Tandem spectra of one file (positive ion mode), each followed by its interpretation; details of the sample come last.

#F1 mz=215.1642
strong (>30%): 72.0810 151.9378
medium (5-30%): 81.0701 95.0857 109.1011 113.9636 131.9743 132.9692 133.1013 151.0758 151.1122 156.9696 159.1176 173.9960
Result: Tentative composition C12H23O3+. This spectrum alone may not be enough to confirm it. Much of the strong signal is not assigned to this ion. Retention time: 5.3 min.

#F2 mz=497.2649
strong (>30%): 497.2653 [C23H42N2NaO6S+ (precursor)]
medium (5-30%): 114.0664 301.1197 [C11H22N2NaO4S+ (loss of C12H20O2)] 367.2033
weak (<5%): 53.8941 81.0697 [C6H9+] 169.1385 321.2394
Result: Ion C23H42N2NaO6S+, likely [M+Na]+ of C23H42N2O6S; structure open. This ion alone may not settle the call. Retention time: 5.2 min.

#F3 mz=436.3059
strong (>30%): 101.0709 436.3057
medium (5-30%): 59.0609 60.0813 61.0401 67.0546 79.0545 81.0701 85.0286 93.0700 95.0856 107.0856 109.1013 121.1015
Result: Fragments with one fitting formula: 121.1015 C9H13+, 109.1013 C8H13+, 107.0856 C8H11+, 101.0709 C4H9N2O+, 95.0856 C7H11+, 93.0700 C7H9+, 85.0286 C4H5O2+, 81.0701 C6H9+, 79.0545 C6H7+, 67.0546 C5H7+, 60.0813 C3H10N+, 59.0609 C2H7N2+. No confident formula. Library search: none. Retention time: 5.3 min.

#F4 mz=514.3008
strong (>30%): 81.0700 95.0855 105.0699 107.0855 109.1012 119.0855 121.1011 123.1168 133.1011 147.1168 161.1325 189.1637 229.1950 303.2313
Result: Formula candidates: C26H44NO9+ (score 0.78, explains 100%). If C26H44NO9+: main product ions: 303.2313 C20H31O2+, 229.1950 C17H25+, 189.1637 C14H21+, 161.1325 C12H17+, 147.1168 C11H15+, 133.1011 C10H13+, 123.1168 C9H15+, 121.1011 C9H13+, 119.0855 C9H11+, 109.1012 C8H13+, 107.0855 C8H11+, 105.0699 C8H9+, 95.0855 C7H11+, 81.0700 C6H9+. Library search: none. Retention time: 5.1 min.

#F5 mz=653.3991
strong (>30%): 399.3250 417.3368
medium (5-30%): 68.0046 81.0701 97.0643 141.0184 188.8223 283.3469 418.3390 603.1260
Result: Fragments with one fitting formula: 141.0184 C6H5O4+, 81.0701 C6H9+. Formula candidates: C34H57N2O10+ (score 0.16, explains 74%). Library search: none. Retention time: 5.4 min.

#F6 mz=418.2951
strong (>30%): 85.0285 [C4H5O2+] 418.2970 [C25H40NO4+ (precursor)]
medium (5-30%): 53.9710 60.0812 [C3H10N+] 67.0546 [C5H7+] 81.0699 [C6H9+] 91.0539 [C7H7+] 93.0698 [C7H9+] 105.0697 [C8H9+] 119.0858 [C9H11+] 121.1012 [C9H13+] 144.1030 383.3298
weak (<5%): 53.9433
Result: A weak lead: CAR 18:5, C25H39NO4, [M+H]+. Retention time: 5.6 min.

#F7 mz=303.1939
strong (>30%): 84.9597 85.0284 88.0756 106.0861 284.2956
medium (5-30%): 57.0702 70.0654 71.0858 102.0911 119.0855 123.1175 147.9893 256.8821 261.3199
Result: Fragments with one fitting formula: 123.1175 C9H15+, 119.0855 C9H11+, 102.0911 C5H12NO+, 88.0756 C4H10NO+, 85.0284 C4H5O2+, 71.0858 C5H11+, 70.0654 C4H8N+, 57.0702 C4H9+. No confident formula. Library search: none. Retention time: 5.6 min.

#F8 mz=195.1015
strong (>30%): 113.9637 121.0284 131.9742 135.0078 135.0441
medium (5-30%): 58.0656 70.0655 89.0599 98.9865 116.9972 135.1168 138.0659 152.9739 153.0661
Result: Fragments with one fitting formula: 153.0661 C7H9N2O2+, 138.0659 C6H8N3O+, 135.1168 C10H15+, 89.0599 C4H9O2+, 70.0655 C4H8N+, 58.0656 C3H8N+. No confident formula. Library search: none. Retention time: 4.9 min.

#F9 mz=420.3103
strong (>30%): 85.0285 [C4H5O2+] 420.3108 [C25H42NO4+ (precursor)]
medium (5-30%): 60.0812 [C3H10N+] 67.0545 [C5H7+] 81.0700 [C6H9+] 91.0540 [C7H7+] 105.0697 [C8H9+] 119.0854 [C9H11+] 133.1009 [C10H13+] 375.9447
weak (<5%): 61.0754 69.0346 71.0858 [C5H11+] 92.0379
Result: Ion C25H42NO4+, likely [M+H]+ of C25H41NO4; structure open. Likely class: Fatty Acyls. Retention time: 5.9 min.

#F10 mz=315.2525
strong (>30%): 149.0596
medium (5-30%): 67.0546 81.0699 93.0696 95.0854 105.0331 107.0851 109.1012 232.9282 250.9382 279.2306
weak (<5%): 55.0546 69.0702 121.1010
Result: Tentative composition C18H35O4+. Retention time: 5.6 min.

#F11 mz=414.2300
strong (>30%): 118.0319 [C4H8NOS+] 130.0499 [C5H8NO3+] 146.0271 [C5H8NO2S+]
medium (5-30%): 67.0545 [C5H7+] 76.0217 [C2H6NS+] 81.0699 [C6H9+] 84.0445 [C4H6NO+] 109.1007 [C8H13+] 119.0856 [C9H11+] 121.1010 [C9H13+] 123.1170 [C9H15+] 133.1013 [C10H13+] 149.1321 [C11H17+] 233.1889 [C16H25O+ (loss of C5H11NO4S)]
Result: Tentative composition C21H36NO5S+. Retention time: 5.9 min.

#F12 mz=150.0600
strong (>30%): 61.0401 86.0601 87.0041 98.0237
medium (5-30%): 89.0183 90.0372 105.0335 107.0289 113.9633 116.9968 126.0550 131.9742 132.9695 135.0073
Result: Fragments with one fitting formula: 86.0601 C4H8NO+. No confident formula. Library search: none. Retention time: 5.6 min.

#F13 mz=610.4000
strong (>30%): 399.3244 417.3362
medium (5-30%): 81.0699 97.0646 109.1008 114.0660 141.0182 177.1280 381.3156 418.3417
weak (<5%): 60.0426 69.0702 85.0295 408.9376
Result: Fragments with one fitting formula: 114.0660 C4H8N3O+, 109.1008 C8H13+, 97.0646 C6H9O+, 81.0699 C6H9+. No confident formula. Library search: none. Retention time: 5.4 min.

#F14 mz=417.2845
strong (>30%): 57.0704 [C4H9+] 69.0701 [C5H9+] 71.0856 [C5H11+] 83.0856 [C6H11+] 97.1012 [C7H13+] 111.1167 [C8H15+] 114.0662 129.1275 [C8H17O+]
medium (5-30%): 81.0700 [C6H9+] 95.0855 [C7H11+] 109.1013 [C8H13+] 151.1118 [C10H15O+] 171.1741 [C11H23O+] 241.1174
Result: Tentative composition C22H41O7+. Retention time: 4.9 min.
Ranked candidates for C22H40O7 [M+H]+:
- Agaric Acid, CCCCCCCCCCCCCCCCC(C(=O)O)C(O)(CC(=O)O)C(=O)O 0.14
- not listed 0.86

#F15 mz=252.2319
strong (>30%): 60.0448 [C2H6NO+ (loss of C14H24)] 67.0545 [C5H7+ (loss of C11H23NO)] 69.0701 [C5H9+ (loss of C11H21NO)] 81.0700 [C6H9+ (loss of C10H21NO)] 83.0857 [C6H11+ (loss of C10H19NO)] 95.0854 [C7H11+ (loss of C9H19NO)] 97.1012 [C7H13+ (loss of C9H17NO)] 109.1012 [C8H13+ (loss of C8H17NO)] 210.2218 [C14H28N+ (loss of C2H2O)] 211.1077 252.2321 [C16H30NO+ (precursor)]
medium (5-30%): 111.1165 [C8H15+ (loss of C8H15NO)] 123.1166 [C9H15+ (loss of C7H15NO)] 137.1323 [C10H17+ (loss of C6H13NO)]
Result: Ion C16H30NO+, likely [M+H]+ of C16H29NO; structure open. Retention time: 5.1 min.

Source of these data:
Organism: Homo sapiens
Acquired on: Q Exactive
Preparation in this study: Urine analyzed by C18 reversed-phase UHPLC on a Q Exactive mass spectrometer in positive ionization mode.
This injection: clinical group: type 1 diabetes; method: C18 RP-UHPLC positive mode, Q Exactive; material: urine
Study: SEED Grants - - Urine
